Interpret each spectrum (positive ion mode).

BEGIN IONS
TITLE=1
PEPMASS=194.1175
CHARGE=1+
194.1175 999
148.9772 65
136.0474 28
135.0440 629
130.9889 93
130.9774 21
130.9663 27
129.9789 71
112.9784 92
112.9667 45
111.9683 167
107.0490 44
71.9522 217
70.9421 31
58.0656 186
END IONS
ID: Ion C11H16NO2+, likely [M]+ of C11H16NO2; structure open. Estimated probability 0.81. Retention 387 s.
Candidates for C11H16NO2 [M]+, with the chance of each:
(4-carboxyphenyl)methyl-trimethylazanium, C[N+](C)(C)Cc1ccc(C(=O)O)cc1 0.48
(3-carboxyphenyl)methyl-trimethylazanium, C[N+](C)(C)Cc1cccc(C(=O)O)c1 0.03
other 0.49
Peak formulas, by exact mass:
m/z 58.0656 C3H8N+
m/z 107.0490 C7H7O+ (C4H9NO lost)
m/z 135.0440 C8H7O2+ (C3H9N lost)
m/z 194.1175 precursor

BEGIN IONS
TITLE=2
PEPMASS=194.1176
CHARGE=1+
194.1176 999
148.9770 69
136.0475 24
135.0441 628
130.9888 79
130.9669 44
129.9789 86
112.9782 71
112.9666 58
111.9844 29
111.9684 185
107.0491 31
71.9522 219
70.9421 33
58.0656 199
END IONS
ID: Ion C11H16NO2+, likely [M]+ of C11H16NO2; structure open. Estimated probability 0.81. Retention 409 s.
Candidates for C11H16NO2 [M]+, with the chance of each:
(4-carboxyphenyl)methyl-trimethylazanium, C[N+](C)(C)Cc1ccc(C(=O)O)cc1 0.48
(3-carboxyphenyl)methyl-trimethylazanium, C[N+](C)(C)Cc1cccc(C(=O)O)c1 0.03
other 0.49
Peak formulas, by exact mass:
m/z 58.0656 C3H8N+
m/z 107.0491 C7H7O+ (C4H9NO lost)
m/z 135.0441 C8H7O2+ (C3H9N lost)
m/z 194.1176 precursor

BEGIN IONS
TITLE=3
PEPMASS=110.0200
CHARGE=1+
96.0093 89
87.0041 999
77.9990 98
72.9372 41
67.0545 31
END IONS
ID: Probably not a sample metabolite as such: magnesium adduct ion, MgC2H4N3O+. This scan alone may not settle the call. Estimated probability 0.90. Retention 376 s.

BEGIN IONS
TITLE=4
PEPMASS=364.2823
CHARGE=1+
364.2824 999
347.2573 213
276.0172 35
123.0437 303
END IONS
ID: Tentative composition C20H39NNaO3+. Another ion of the same compound would help confirm this. Estimated probability 0.84. Retention 395 s.
Peak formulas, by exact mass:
m/z 123.0437 C7H7O2+
m/z 364.2824 precursor

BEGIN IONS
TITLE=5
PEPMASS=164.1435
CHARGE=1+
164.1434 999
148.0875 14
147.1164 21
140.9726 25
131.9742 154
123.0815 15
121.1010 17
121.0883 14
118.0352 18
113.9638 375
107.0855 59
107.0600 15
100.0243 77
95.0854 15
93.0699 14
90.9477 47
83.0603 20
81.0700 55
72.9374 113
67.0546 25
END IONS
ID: Reads as inorganic or metal-containing ion. This scan alone may not settle the call. Estimated probability 0.78. Retention 385 s.

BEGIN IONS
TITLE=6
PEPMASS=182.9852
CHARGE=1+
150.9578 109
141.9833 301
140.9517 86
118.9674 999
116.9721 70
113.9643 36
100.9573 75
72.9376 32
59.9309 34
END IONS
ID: Reads as inorganic or metal-containing ion. Estimated probability 0.80. Retention 399 s.

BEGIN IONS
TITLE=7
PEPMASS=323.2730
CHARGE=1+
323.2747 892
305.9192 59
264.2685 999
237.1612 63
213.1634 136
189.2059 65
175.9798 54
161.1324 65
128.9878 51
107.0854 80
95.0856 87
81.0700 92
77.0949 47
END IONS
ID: Tentative composition C24H35+. This scan alone may not settle the call. Retention 407 s.

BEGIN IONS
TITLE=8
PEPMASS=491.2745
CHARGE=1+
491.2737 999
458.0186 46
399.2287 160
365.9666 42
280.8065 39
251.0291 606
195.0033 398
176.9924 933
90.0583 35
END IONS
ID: Probably LPG O-16:1, C22H45O8P, as [M+Na]+. Estimated probability 0.70. Retention 398 s.
Peak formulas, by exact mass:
m/z 176.9924 C3H7NaO5P+
m/z 195.0033 C3H9NaO6P+
m/z 251.0291 C6H13NaO7P+
m/z 399.2287 C21H36O5P+ (CH9NaO3 lost)
m/z 491.2737 precursor

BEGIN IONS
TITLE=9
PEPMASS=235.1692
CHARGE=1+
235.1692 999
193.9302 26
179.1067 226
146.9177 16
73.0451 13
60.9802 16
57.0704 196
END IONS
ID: Likely 3,5-Ditert-butyl-4-hydroxybenzaldehyde, CC(C)(C)c1cc(C=O)cc(C(C)(C)C)c1O (C15H22O2, [M+H]+). Estimated probability 0.76. Retention 378 s.
Candidates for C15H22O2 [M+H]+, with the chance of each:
3,5-Ditert-butyl-4-hydroxybenzaldehyde, CC(C)(C)c1cc(C=O)cc(C(C)(C)C)c1O 0.76
3,5-Di-tert-butylsalicylaldehyde, CC(C)(C)c1cc(C=O)c(O)c(C(C)(C)C)c1 0.11
other 0.13
Peak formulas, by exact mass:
m/z 57.0704 C4H9+ (*C(C)(C)C)
m/z 179.1067 C11H15O2+ (*c1cc(C=O)cc(C(C)(C)C)c1O)
m/z 235.1692 precursor

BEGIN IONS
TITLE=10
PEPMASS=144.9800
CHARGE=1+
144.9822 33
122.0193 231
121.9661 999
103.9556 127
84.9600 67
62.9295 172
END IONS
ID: Reads as inorganic or metal-containing ion. Estimated probability 0.80. Retention 389 s.

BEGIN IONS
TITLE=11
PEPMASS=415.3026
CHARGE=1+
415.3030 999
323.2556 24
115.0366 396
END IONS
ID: Tentative composition C21H44NaO6+. This scan alone may not settle the call. Estimated probability 0.88. Retention 381 s.
Peak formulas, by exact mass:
m/z 115.0366 C3H8NaO3+
m/z 323.2556 C18H36NaO3+ (C3H8O3 lost)
m/z 415.3030 precursor

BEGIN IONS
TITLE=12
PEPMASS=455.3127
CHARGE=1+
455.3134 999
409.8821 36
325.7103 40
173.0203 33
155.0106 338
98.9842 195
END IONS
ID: Ion C27H44NaO4+, likely [M+Na]+ of C27H44O4; structure open. Another ion of the same compound would help confirm this. Estimated probability 0.90. Retention 399 s.
Peak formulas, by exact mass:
m/z 173.0203 C8H6NaO3+
m/z 455.3134 precursor

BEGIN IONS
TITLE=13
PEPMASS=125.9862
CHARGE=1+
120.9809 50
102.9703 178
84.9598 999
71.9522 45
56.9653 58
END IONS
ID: Probably not a sample metabolite as such: calcium adduct ion, CaC3H4NO2+. Estimated probability 0.65. Retention 381 s.

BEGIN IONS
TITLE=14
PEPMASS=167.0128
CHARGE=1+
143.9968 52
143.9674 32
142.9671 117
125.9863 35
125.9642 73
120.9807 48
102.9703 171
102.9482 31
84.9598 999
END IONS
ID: Reads as inorganic or metal-containing ion. Estimated probability 0.80. Retention 382 s.

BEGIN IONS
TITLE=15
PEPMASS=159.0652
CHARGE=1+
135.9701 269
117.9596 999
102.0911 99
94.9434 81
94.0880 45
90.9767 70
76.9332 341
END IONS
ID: Reads as inorganic or metal-containing ion. Estimated probability 0.80. Retention 401 s.

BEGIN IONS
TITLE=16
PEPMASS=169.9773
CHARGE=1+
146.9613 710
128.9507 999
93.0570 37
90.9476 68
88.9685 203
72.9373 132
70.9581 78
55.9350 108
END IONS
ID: Reads as inorganic or metal-containing ion. Estimated probability 0.80. Retention 388 s.

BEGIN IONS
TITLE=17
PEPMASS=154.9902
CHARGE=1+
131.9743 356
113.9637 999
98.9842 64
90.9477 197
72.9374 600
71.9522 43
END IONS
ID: Reads as inorganic or metal-containing ion. Estimated probability 0.80. Retention 409 s.

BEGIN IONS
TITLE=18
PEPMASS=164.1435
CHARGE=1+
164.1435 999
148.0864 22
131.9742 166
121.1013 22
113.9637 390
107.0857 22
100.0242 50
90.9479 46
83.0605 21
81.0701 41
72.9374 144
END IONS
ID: Reads as inorganic or metal-containing ion. This scan alone may not settle the call. Estimated probability 0.78. Retention 408 s.

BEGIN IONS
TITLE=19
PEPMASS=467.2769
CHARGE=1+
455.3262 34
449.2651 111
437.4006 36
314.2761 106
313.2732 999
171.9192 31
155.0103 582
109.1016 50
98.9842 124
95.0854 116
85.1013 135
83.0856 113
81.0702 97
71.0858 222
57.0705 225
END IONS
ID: Tentative composition C22H44O8P+. Estimated probability 0.68. Retention 387 s.
Peak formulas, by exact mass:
m/z 57.0705 C4H9+
m/z 71.0858 C5H11+
m/z 81.0702 C6H9+
m/z 83.0856 C6H11+
m/z 85.1013 C6H13+
m/z 95.0854 C7H11+
m/z 98.9842 H4O4P+
m/z 109.1016 C8H13+
m/z 155.0103 C3H8O5P+
m/z 313.2732 C19H37O3+
m/z 449.2651 C22H42O7P+ (H2O lost)

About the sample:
Source: Rattus
Mass spectrometer: Q Exactive
Preparation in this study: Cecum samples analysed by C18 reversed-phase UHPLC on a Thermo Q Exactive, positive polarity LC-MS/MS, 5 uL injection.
Material: cecum
Method: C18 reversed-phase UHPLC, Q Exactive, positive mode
Study: SEED - Rat Cecum
Accession: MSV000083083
